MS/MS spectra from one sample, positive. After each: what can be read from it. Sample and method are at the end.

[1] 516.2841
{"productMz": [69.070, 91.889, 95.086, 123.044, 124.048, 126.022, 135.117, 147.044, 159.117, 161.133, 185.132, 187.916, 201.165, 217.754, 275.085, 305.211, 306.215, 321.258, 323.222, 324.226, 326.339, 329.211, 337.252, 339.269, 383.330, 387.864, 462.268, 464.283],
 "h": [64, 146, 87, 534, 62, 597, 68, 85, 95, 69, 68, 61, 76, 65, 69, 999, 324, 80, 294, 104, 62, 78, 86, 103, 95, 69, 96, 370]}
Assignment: Likely formula C25H38O10 ([M+NH4]+, ion C25H42NO10+). A better scan would help confirm this. Elutes at 254 s.
Peak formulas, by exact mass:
  m/z 462.268 C22H40NO9+ (loss of C3H2O)
  m/z 339.269 C24H35O+
  m/z 337.252 C24H33O+
  m/z 323.222 C19H31O4+
  m/z 321.258 C24H33+
  m/z 305.211 C19H29O3+
  m/z 201.165 C15H21+
  m/z 185.132 C14H17+
  m/z 161.133 C12H17+
  m/z 159.117 C12H15+
  m/z 147.044 C9H7O2+
  m/z 135.117 C10H15+
  m/z 123.044 C7H7O2+
  m/z 95.086 C7H11+
  m/z 69.070 C5H9+

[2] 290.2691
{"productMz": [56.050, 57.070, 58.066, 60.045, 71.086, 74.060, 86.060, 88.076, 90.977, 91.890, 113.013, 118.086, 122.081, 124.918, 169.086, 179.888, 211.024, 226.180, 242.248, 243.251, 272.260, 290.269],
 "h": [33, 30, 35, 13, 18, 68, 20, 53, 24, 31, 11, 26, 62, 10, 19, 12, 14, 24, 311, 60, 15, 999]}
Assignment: Likely formula C16H35NO3 ([M+H]+, ion C16H36NO3+). Elutes at 256 s.
Peak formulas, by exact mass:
  m/z 290.269 C16H36NO3+ (precursor)
  m/z 272.260 C16H34NO2+ (loss of H2O)
  m/z 242.248 C15H32NO+ (loss of CH4O2)
  m/z 122.081 C4H12NO3+
  m/z 118.086 C5H12NO2+
  m/z 88.076 C4H10NO+
  m/z 86.060 C4H8NO+
  m/z 74.060 C3H8NO+
  m/z 71.086 C5H11+
  m/z 60.045 C2H6NO+
  m/z 58.066 C3H8N+
  m/z 57.070 C4H9+
  m/z 56.050 C3H6N+
Possible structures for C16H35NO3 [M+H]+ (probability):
  N,N-bis(2-hydroxyethyl)dodecan-1-amine oxide, CCCCCCCCCCCC[N+]([O-])(CCO)CCO: 0.49
  not listed: 0.51

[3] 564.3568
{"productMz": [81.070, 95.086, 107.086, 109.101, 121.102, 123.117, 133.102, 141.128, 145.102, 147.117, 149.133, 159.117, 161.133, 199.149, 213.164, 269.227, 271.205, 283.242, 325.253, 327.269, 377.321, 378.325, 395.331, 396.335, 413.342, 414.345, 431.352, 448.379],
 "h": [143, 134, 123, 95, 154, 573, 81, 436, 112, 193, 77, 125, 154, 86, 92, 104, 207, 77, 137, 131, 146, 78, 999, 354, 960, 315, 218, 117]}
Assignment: Likely formula C28H50O8S ([M+NH4]+, ion C28H54NO8S+). Elutes at 256 s.

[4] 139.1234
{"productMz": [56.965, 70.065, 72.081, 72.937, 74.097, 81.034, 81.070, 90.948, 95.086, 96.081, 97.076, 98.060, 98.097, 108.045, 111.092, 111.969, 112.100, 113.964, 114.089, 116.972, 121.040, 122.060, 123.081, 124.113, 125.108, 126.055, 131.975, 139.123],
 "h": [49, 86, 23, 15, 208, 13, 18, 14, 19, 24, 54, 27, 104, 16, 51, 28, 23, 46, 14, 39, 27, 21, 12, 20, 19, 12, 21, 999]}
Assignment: Ion formula probably C8H15N2+. This spectrum alone may not be enough to confirm it. Elutes at 256 s.
Peak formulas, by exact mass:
  m/z 139.123 C8H15N2+ (precursor)
  m/z 125.108 C7H13N2+ (loss of CH2)
  m/z 111.092 C6H11N2+ (loss of C2H4)
  m/z 98.097 C6H12N+ (loss of C2H3N)
  m/z 97.076 C5H9N2+ (loss of C3H6)
  m/z 96.081 C6H10N+ (loss of C2H5N)
  m/z 95.086 C7H11+ (loss of CH4N2)
  m/z 81.070 C6H9+ (loss of C2H6N2)
  m/z 74.097 C4H12N+ (loss of C4H3N)
  m/z 72.081 C4H10N+ (loss of C4H5N)
  m/z 70.065 C4H8N+ (loss of C4H7N)

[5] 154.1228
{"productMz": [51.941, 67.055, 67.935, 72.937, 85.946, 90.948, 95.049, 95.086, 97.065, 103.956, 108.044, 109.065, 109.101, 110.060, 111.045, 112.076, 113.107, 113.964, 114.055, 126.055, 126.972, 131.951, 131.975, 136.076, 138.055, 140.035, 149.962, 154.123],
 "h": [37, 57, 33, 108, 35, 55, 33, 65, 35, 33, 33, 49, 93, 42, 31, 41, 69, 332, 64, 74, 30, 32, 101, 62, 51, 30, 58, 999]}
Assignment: Ion formula probably C9H16NO+. A better scan would help confirm this. Elutes at 257 s.

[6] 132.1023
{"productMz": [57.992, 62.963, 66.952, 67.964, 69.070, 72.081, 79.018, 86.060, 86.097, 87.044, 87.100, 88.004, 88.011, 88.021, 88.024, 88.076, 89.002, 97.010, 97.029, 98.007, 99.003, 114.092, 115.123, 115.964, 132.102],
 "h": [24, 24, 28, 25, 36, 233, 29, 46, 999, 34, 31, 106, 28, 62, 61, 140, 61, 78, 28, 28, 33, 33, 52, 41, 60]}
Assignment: [M+H]+ of C6H13NO2; a weak lead is Leucine, CC(C)CC(N)C(=O)O or something close to it. Elutes at 258 s.
Peak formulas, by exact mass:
  m/z 132.102 C6H14NO2+ (precursor)
  m/z 88.076 C4H10NO+ (loss of C2H4O)
  m/z 86.097 C5H12N+ (loss of CH2O2)
  m/z 86.060 C4H8NO+ (loss of C2H6O)
  m/z 72.081 C4H10N+ (loss of C2H4O2)
Possible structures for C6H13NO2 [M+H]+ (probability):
  Leucine, CC(C)CC(N)C(=O)O: 0.67
  Isoleucine, CCC(C)C(N)C(=O)O: 0.05
  not listed: 0.28

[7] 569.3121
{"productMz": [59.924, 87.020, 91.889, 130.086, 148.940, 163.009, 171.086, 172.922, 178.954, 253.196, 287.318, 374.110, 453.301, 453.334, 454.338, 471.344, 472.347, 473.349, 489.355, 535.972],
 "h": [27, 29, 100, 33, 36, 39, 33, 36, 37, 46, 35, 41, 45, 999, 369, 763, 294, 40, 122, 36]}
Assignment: Likely formula C28H50O8S ([M+Na]+, ion C28H50NaO8S+). Elutes at 258 s.

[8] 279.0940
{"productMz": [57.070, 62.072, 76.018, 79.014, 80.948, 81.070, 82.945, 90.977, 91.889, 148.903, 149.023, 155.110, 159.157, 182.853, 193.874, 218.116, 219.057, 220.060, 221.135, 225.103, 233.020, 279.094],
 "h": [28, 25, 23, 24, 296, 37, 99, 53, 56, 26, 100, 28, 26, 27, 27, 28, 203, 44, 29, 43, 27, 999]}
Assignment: Ion formula probably C18H16OP+. A better scan would help confirm this. Elutes at 260 s.

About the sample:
Source: Mus musculus
Acquired on: Q Exactive
Treatment: mono-colonized with Prevotella disiens
Material: feces
Data set: Mono-Colonized GF Reporter Mice
